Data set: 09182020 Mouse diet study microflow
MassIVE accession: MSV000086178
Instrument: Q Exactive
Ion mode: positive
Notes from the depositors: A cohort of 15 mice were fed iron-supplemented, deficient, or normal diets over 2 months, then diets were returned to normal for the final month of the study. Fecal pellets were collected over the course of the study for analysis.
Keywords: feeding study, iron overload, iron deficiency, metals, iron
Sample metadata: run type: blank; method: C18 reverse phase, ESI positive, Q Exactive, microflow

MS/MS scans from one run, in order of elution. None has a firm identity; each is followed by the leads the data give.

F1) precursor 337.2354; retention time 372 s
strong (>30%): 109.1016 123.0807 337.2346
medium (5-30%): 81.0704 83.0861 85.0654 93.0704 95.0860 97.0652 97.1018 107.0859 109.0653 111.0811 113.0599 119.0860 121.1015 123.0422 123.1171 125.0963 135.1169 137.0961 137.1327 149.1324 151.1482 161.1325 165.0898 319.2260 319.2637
Mass differences fit H2O to 319.2260. Fragments with one fitting formula: 161.1325 C12H17+, 151.1482 C11H19+, 149.1324 C11H17+, 137.1327 C10H17+, 119.0860 C9H11+, 113.0599 C6H9O2+, 111.0811 C7H11O+, 109.1016 C8H13+, 109.0653 C7H9O+, 107.0859 C8H11+, 97.1018 C7H13+, 97.0652 C6H9O+, 95.0860 C7H11+, 93.0704 C7H9+, 85.0654 C5H9O+, 83.0861 C6H11+, 81.0704 C6H9+. Candidate ion formulas, none certain: C18H34NaO4+ (95% of fragment height).

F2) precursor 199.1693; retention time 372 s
strong (>30%): 121.1015 123.0807 158.1541
medium (5-30%): 81.0705 [C6H9+ (loss of C6H14O2)] 83.0862 [C6H11+ (loss of C6H12O2)] 93.0705 [C7H9+ (loss of C5H14O2)] 95.0861 [C7H11+ (loss of C5H12O2)] 97.0654 [C6H9O+ (loss of C6H14O)] 97.1018 [C7H13+ (loss of C5H10O2)] 101.0603 [C5H9O2+ (loss of C7H14)] 102.0918 107.0860 [C8H11+ (loss of C4H12O2)] 109.1016 [C8H13+ (loss of C4H10O2)] 111.0809 [C7H11O+ (loss of C5H12O)] 111.1173 [C8H15+ (loss of C4H8O2)] 115.9643 123.1170 125.0027 125.0964 135.0805 135.1168 139.0756 139.1118 [C9H15O+ (loss of C3H8O)] 153.0916 158.0030 163.1483 [C12H19+ (loss of 2 H2O)] 181.0864 181.1587 [C12H21O+ (loss of H2O)]
C12H23O2+; most likely C12H22O2 as [M+H]+. No structure assigned. Confidence 1.00.
Possible structures for C12H22O2 [M+H]+ (probability): 5-Dodecanolide, CCCCCCCC1CCCC(=O)O1 0.32 | Allyl nonanoate, C=CCOC(=O)CCCCCCCC 0.04 | something else 0.64

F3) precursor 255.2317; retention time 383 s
strong (>30%): 83.0862 [C6H11+ (loss of C10H20O2)] 95.0861 [C7H11+ (loss of C9H20O2)] 97.0653 [C6H9O+ (loss of C10H22O)] 107.0860 [C8H11+ (loss of C8H20O2)] 109.1016 [C8H13+ (loss of C8H18O2)] 111.0444 121.1014 123.0807 123.1170 135.1169 137.0962 149.1325 172.9896 179.1068 181.1224 214.2165 219.2107 [C16H27+ (loss of 2 H2O)] 237.1849
medium (5-30%): 81.0705 [C6H9+ (loss of C10H22O2)] 93.0705 [C7H9+ (loss of C9H22O2)] 97.1017 [C7H13+ (loss of C9H18O2)] 111.0808 [C7H11O+ (loss of C9H20O)] 137.1326 [C10H17+ (loss of C6H14O2)] 139.0754 139.1120 [C9H15O+ (loss of C7H16O)] 163.1481 191.1066 255.2317 [C16H31O2+ (precursor)]
C16H31O2+; most likely C16H30O2 as [M+H]+. No structure assigned. Confidence 0.84.

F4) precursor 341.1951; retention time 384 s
strong (>30%): 81.0705 [C6H9+] 83.0862 [C6H11+] 95.0860 [C7H11+] 97.0653 [C6H9O+] 99.0447 [C5H7O2+] 101.0603 [C5H9O2+] 107.0859 [C8H11+] 109.0653 [C7H9O+] 109.1016 [C8H13+] 111.0809 [C7H11O+] 113.0601 [C6H9O2+] 121.1014 123.0419 123.0807 123.1171 135.1169 137.0580 137.0963 209.0787 305.2484
medium (5-30%): 97.1015 [C7H13+] 99.0809 [C6H11O+] 115.0756 [C6H11O2+] 119.0858 [C9H11+] 125.0962 135.0806 [C9H11O+] 183.0623 211.0948
Best ion formula, uncertain: C18H29O6+. Confidence 0.80.

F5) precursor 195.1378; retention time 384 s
strong (>30%): 112.9672 137.0962
medium (5-30%): 83.0861 [C6H11+ (loss of C6H8O2)] 93.0705 [C7H9+ (loss of C5H10O2)] 95.0861 [C7H11+ (loss of C5H8O2)] 97.0653 [C6H9O+ (loss of C6H10O)] 107.0860 [C8H11+ (loss of C4H8O2)] 109.0651 [C7H9O+ (loss of C5H10O)] 109.1016 [C8H13+ (loss of C4H6O2)] 111.0809 [C7H11O+ (loss of C5H8O)] 119.0860 [C9H11+ (loss of C3H8O2)] 121.1015 123.0809 130.9776 131.0011 135.0807 [C9H11O+ (loss of C3H8O)] 135.1169 137.0597 [C8H9O2+ (loss of C4H10)] 138.0663 149.0963 [C10H13O+ (loss of C2H6O)] 149.1325 [C11H17+ (loss of CH2O2)] 153.0910 [C9H13O2+ (loss of C3H6)] 153.1274 [C10H17O+ (loss of C2H2O)] 153.9932 159.1169 [C12H15+ (loss of 2 H2O)] 177.0913 177.1274 [C12H17O+ (loss of H2O)] 195.1378 [C12H19O2+ (precursor)]
Composition C12H19O2+; not identified further. Confidence 1.00.

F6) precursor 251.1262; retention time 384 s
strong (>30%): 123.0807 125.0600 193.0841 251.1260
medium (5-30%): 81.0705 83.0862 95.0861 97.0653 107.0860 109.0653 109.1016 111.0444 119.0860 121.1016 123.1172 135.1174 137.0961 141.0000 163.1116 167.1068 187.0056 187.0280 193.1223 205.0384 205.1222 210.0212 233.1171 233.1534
Mass differences fit H2O to 233.1171, CH2O2 to 205.1222. Fragments with one fitting formula: 125.0600 C7H9O2+, 111.0444 C6H7O2+, 109.1016 C8H13+, 109.0653 C7H9O+, 107.0860 C8H11+, 97.0653 C6H9O+, 95.0861 C7H11+, 83.0862 C6H11+, 81.0705 C6H9+.

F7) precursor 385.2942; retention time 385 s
strong (>30%): 95.0860 [C7H11+] 97.0653 [C6H9O+] 109.1016 [C8H13+] 111.0443 [C6H7O2+] 121.1014 123.0419 123.0808 123.1171 255.1203 321.2789 [C21H37O2+ (loss of CH2O2 + H2O)]
medium (5-30%): 81.0706 [C6H9+] 83.0862 [C6H11+] 97.1017 [C7H13+] 99.0444 [C5H7O2+] 101.0601 [C5H9O2+] 107.0859 [C8H11+] 111.0808 [C7H11O+] 111.1172 [C8H15+] 113.0601 [C6H9O2+] 125.0965 127.1120 [C8H15O+] 135.1171 137.0574 137.0962 149.1327 [C11H17+] 151.1481 [C11H19+] 331.2622 385.2900
C22H41O5+; most likely C22H40O5 as [M+H]+. No structure assigned. Confidence 0.85.

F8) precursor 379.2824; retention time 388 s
strong (>30%): 321.2398 [C18H34NaO3+ (loss of C3H6O)] 379.2829 [C21H40NaO4+ (precursor)]
medium (5-30%): 81.0705 [C6H9+] 83.0863 [C6H11+] 95.0861 [C7H11+] 97.0654 [C6H9O+] 107.0861 [C8H11+] 109.0651 [C7H9O+] 109.1016 [C8H13+] 111.0809 [C7H11O+] 113.0602 [C6H9O2+] 121.1015 123.0808 123.1170 125.0965 135.1169 137.0576 [C6H10NaO2+] 137.0961 149.1325 [C11H17+] 151.1487 [C11H19+] 249.1826 [C14H26NaO2+ (loss of C7H14O2)] 319.2249 [C18H32NaO3+ (loss of C3H8O)] 361.2737 [C21H38NaO3+ (loss of H2O)]
weak (<5%): 93.0704 [C7H9+] 97.1016 [C7H13+] 119.0857 [C9H11+] 155.1070 [C9H15O2+] 163.1483 [C12H19+]
Likely the lipid MG 18:1 (C21H40O4, [M+Na]+). Another ion of the same compound would help confirm this. Confidence 0.86.

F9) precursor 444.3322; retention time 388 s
strong (>30%): 89.0603 121.0651 [C8H9O+] 133.0860 165.0911 [C10H13O2+] 315.1802 [C16H27O6+ (loss of C8H19N)] 427.3055 [C24H43O6+ (loss of NH3)]
medium (5-30%): 81.0706 [C6H9+] 83.0863 [C6H11+] 93.0703 [C7H9+] 95.0861 [C7H11+] 97.0653 [C6H9O+] 99.0446 [C5H7O2+] 107.0860 [C8H11+] 109.1014 [C8H13+] 113.0600 [C6H9O2+] 121.1014 123.0807 123.1169 134.0715 137.0962 139.0753 [C8H11O2+] 147.0805 [C10H11O+] 149.1328 [C11H17+] 199.0734 209.1179 [C12H17O3+] 233.1904 [C16H25O+] 277.2168 299.1621
Tentatively CC(C)(C)CC(C)(C)c1ccc(OCCOCCOCCOCCOCCO)cc1 or a related isomer (C24H42O6, [M+NH4]+). Class: Benzene and substituted derivatives. Confidence 0.52.
Possible structures for C24H42O6 [M+NH4]+ (probability): CC(C)(C)CC(C)(C)c1ccc(OCCOCCOCCOCCOCCO)cc1 0.35 | something else 0.65

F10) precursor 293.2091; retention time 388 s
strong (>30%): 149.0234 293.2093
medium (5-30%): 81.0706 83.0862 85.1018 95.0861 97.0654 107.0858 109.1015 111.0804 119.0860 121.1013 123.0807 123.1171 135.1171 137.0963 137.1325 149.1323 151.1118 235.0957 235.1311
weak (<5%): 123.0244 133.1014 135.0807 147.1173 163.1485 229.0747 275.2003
Fragments with one fitting formula: 149.1323 C11H17+, 137.1325 C10H17+, 109.1015 C8H13+, 97.0654 C6H9O+, 95.0861 C7H11+, 85.1018 C6H13+, 83.0862 C6H11+, 81.0706 C6H9+. Candidate ion formulas, none certain: C16H30NaO3+ (97% of fragment height).

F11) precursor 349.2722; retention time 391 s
strong (>30%): 291.2293 [C17H32NaO2+ (loss of C3H6O)] 349.2720 [C20H38NaO3+ (precursor)]
medium (5-30%): 95.0861 [C7H11+] 109.1016 [C8H13+] 123.0807 123.1170 308.1590
weak (<5%): 93.0703 [C7H9+] 97.0654 [C6H9O+] 107.0861 [C8H11+] 121.1016 229.0013 230.0018 331.2639
C20H38NaO3+; most likely C20H38O3 as [M+Na]+. No structure assigned. Confidence 0.81.

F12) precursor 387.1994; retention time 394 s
strong (>30%): 327.1779 [C15H28NaO6+ (loss of C2H4O2)] 387.1999 [C17H32NaO8+ (precursor)]
medium (5-30%): 81.0706 [C6H9+] 83.0862 [C6H11+] 95.0861 [C7H11+] 97.0654 [C6H9O+] 99.0446 [C5H7O2+] 101.0603 [C5H9O2+] 109.1014 [C8H13+] 113.0601 [C6H9O2+] 115.0758 [C6H11O2+] 121.1014 123.0420 123.0807 123.1169 185.1541 [C11H21O2+] 255.1198 357.1889 [C16H30NaO7+ (loss of CH2O)]
weak (<5%): 99.0809 [C6H11O+] 107.0860 [C8H11+] 109.0651 [C7H9O+] 111.0810 [C7H11O+] 135.1172 137.0965 139.0755 [C8H11O2+] 165.0912 [C10H13O2+] 169.0860 [C9H13O3+] 183.0632 [C7H12NaO4+]
Best ion formula, uncertain: C17H32NaO8+. Another ion of the same compound would help confirm this. Confidence 0.69.

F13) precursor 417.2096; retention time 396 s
strong (>30%): 327.1778 [C21H27OS+ (loss of C3H6O3)] 417.2102 [C24H33O4S+ (precursor)]
medium (5-30%): 95.0861 [C7H11+] 97.0653 [C6H9O+] 99.0447 [C5H7O2+] 101.0602 [C5H9O2+] 107.0860 [C8H11+] 109.0655 [C7H9O+] 109.1016 [C8H13+] 111.0812 [C7H11O+] 113.0601 [C6H9O2+] 115.0758 [C6H11O2+] 123.0807 123.1169 137.0963 185.1533 [C11H21O2+] 357.1893 [C22H29O2S+ (loss of C2H4O2)] 387.1989 [C23H31O3S+ (loss of CH2O)]
weak (<5%): 81.0705 [C6H9+] 83.0860 [C6H11+] 85.0655 [C5H9O+] 93.0706 [C7H9+] 119.0859 [C9H11+] 121.1015 123.0421 215.0530 [C13H11OS+] 245.0636 [C14H13O2S+ (loss of C10H20O2)] 335.1678 [C19H27O3S+ (loss of C5H6O)]
Best ion formula, uncertain: C24H33O4S+. Confidence 0.69.
Possible structures for C24H32O4S [M+H]+ (probability): Spironolactone, CC(=O)SC1CC2=CC(=O)CCC2(C)C2CCC3(C)C(CCC34CCC(=O)O4)C12 0.46 | CC(=O)SC1CC2=CC(=O)CCC2(C)C2CCC3(C)C(CCC34CCOC4=O)C12 0.05 | CC(=S)OC1CC2=CC(=O)CCC2(C)C2CCC3(C)C(CCC34CCC(=O)O4)C12 0.04 | something else 0.45

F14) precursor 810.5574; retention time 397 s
strong (>30%): 89.0603 [C4H9O2+] 133.0861 [C6H13O3+]
medium (5-30%): 85.1017 [C6H13+] 87.0447 [C4H7O2+] 93.0704 [C7H9+] 95.0861 [C7H11+] 97.0652 [C6H9O+] 99.0446 [C5H7O2+] 113.0602 [C6H9O2+] 121.0653 [C8H9O+] 123.0806 131.0703 [C6H11O3+] 147.0805 [C10H11O+] 149.0962 [C10H13O+] 163.1118 [C11H15O+] 165.0910 [C10H13O2+] 175.0963 [C8H15O4+] 177.1129 [C8H17O4+] 247.2056 [C17H27O+] 291.2320 [C19H31O2+]
weak (<5%): 109.0651 [C7H9O+] 109.1015 [C8H13+] 111.0809 [C7H11O+] 121.1012 137.0962
Tentatively CCCCCCCCCc1ccc(OCCOCCOCCOCCOCCOCCOCCOCCOCCOCCOCCOCCOCCO)cc1 or a related isomer (C41H76O14, [M+NH4]+). Confidence 0.52.
Possible structures for C41H76O14 [M+NH4]+ (probability): CCCCCCCCCc1ccc(OCCOCCOCCOCCOCCOCCOCCOCCOCCOCCOCCOCCOCCO)cc1 0.23 | CCCCCCC(C)(C)c1ccc(OCCOCCOCCOCCOCCOCCOCCOCCOCCOCCOCCOCCOCCO)cc1 0.05 | CCC(C)CCC(CC)c1ccc(OCCOCCOCCOCCOCCOCCOCCOCCOCCOCCOCCOCCOCCO)cc1 0.05 | CCCCCC(C)(CC)c1ccc(OCCOCCOCCOCCOCCOCCOCCOCCOCCOCCOCCOCCOCCO)cc1 0.03 | something else 0.64

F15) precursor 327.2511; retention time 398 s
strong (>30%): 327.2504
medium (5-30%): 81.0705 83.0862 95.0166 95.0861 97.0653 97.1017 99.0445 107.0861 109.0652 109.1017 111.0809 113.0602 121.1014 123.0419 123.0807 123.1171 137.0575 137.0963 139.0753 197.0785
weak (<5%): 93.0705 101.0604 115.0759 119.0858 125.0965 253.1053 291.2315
Mass differences fit 2 H2O to 291.2315. Fragments with one fitting formula: 119.0858 C9H11+, 115.0759 C6H11O2+, 113.0602 C6H9O2+, 111.0809 C7H11O+, 109.1017 C8H13+, 109.0652 C7H9O+, 107.0861 C8H11+, 101.0604 C5H9O2+, 99.0445 C5H7O2+, 97.1017 C7H13+, 97.0653 C6H9O+, 95.0861 C7H11+, 93.0705 C7H9+, 83.0862 C6H11+, 81.0705 C6H9+.
